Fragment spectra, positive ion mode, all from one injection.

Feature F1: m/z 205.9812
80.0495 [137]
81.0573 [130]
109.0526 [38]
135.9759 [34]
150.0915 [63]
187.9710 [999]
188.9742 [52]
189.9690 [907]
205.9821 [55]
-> Ion formula probably C6H9BrNO2+. RT 5.1 min.
Fragment ions: 80.0495: C5H6N+ | 187.9710: C6H7BrNO+ (H2O lost) | 205.9821: C6H9BrNO2+ precursor

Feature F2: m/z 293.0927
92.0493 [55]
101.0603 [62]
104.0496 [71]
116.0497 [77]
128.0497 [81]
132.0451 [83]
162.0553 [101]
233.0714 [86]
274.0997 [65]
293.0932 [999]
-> Ion formula probably C17H13N2O3+. RT 10.2 min.
Fragment ions: 92.0493: C6H6N+ | 104.0496: C7H6N+ | 116.0497: C8H6N+ | 128.0497: C9H6N+ | 132.0451: C8H6NO+ | 162.0553: C9H8NO2+ | 233.0714: C15H9N2O+ (C2H4O2 lost) | 293.0932: C17H13N2O3+ precursor
Candidates for C17H12N2O3 [M+H]+, with the chance of each: 3-(1,2-benzoxazol-3-yl)-1-phenylpyrrolidine-2,5-dione, O=C1CC(c2noc3ccccc23)C(=O)N1c1ccccc1 0.14 | O=C(NC(=O)c1cc(O)nc2ccccc12)c1ccccc1 0.04 | O=C1C2ON=C(c3ccccc3)C2C(=O)N1c1ccccc1 0.03 | something else 0.79

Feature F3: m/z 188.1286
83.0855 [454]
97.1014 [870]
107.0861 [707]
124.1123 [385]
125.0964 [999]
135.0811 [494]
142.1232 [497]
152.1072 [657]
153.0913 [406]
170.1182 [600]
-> [M+H]+ of C9H17NO3; best candidate, uncertain: 9-amino-9-oxononanoic acid, NC(=O)CCCCCCCC(=O)O. Class: Fatty Acyls. RT 7.8 min.
Fragment ions: 83.0855: C6H11+ | 97.1014: C7H13+ (C2H5NO3 lost) | 107.0861: C8H11+ (CH7NO3 lost) | 124.1123: C8H14N+ (CH2O2 + H2O lost) | 125.0964: C8H13O+ (CH5NO2 lost) | 135.0811: C9H11O+ (2 H2O + NH3 lost) | 142.1232: C8H16NO+ (CH2O2 lost) | 152.1072: C9H14NO+ (2 H2O lost) | 153.0913: C9H13O2+ (H2O + NH3 lost) | 170.1182: C9H16NO2+ (H2O lost)
Candidates for C9H17NO3 [M+H]+, with the chance of each: 9-amino-9-oxononanoic acid, NC(=O)CCCCCCCC(=O)O 0.51 | 8-amino-7-oxononanoic acid, CC(N)C(=O)CCCCCC(=O)O 0.07 | 8-amino-2-methyl-8-oxooctanoic acid, CC(CCCCCC(N)=O)C(=O)O 0.05 | something else 0.37

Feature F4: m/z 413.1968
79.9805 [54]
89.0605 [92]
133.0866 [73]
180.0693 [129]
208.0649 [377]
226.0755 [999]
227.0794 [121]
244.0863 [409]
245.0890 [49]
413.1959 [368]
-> Low-mass fragments fit 133.0866 C6H13O3+, 89.0605 C4H9O2+. Formula: undetermined. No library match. RT 7.9 min.

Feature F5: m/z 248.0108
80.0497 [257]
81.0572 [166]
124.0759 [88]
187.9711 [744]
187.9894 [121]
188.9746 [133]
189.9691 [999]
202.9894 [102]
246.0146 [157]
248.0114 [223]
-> Neutral losses: CH3NO to 202.9894, C2H4O2 to 187.9894. Formula: undetermined. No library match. RT 6.9 min.

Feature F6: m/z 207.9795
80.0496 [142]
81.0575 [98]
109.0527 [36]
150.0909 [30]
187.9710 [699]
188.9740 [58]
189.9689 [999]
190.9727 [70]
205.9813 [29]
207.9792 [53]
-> Likely inorganic or metal-containing ion. RT 5.2 min.

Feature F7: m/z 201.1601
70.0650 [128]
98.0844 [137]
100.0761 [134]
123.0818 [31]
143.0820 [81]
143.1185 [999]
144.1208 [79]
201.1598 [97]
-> [M+H]+ of C10H20N2O2; best candidate, uncertain: 4-[4-(2-hydroxyethyl)piperazin-1-yl]butan-2-one, CC(=O)CCN1CCN(CCO)CC1. RT 1.3 min.
Fragment ions: 70.0650: C4H8N+ | 100.0761: C5H10NO+ | 143.0820: C6H11N2O2+ (C4H10 lost) | 143.1185: C7H15N2O+ (C3H6O lost) | 201.1598: C10H21N2O2+ precursor
Candidates for C10H20N2O2 [M+H]+, with the chance of each: 4-[4-(2-hydroxyethyl)piperazin-1-yl]butan-2-one, CC(=O)CCN1CCN(CCO)CC1 0.64 | something else 0.36

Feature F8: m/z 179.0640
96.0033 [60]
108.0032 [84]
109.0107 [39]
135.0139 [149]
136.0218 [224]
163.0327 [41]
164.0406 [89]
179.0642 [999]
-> [M+H]+ of C9H10N2S; best candidate, uncertain: N,N-dimethyl-1,3-benzothiazol-2-amine, CN(C)c1nc2ccccc2s1. RT 8.1 min.
Fragment ions: 96.0033: C5H4S+• | 108.0032: C6H4S+• | 109.0107: C6H5S+ (C3H6N2 lost) | 135.0139: C7H5NS+• | 136.0218: C7H6NS+ (C2H5N lost) | 163.0327: C8H7N2S+ (CH4 lost) | 164.0406: C8H8N2S+• | 179.0642: C9H11N2S+ precursor
Candidates for C9H10N2S [M+H]+, with the chance of each: N,N-dimethyl-1,3-benzothiazol-2-amine, CN(C)c1nc2ccccc2s1 0.65 | something else 0.35

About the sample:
Organisms in the study include: Alphaproteobacteria, Gammaproteobacteria, Epsilonproteobacteria, Rubrobacteridae
MS platform: maXis
Method: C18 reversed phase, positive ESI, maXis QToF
Extract: acetone extract of biomass
Material: bacterial cells
Dataset: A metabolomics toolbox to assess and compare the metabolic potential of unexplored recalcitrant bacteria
Tags: recalcitrant bacteria, marine bacteria, soil bacteria, novel bacteria species
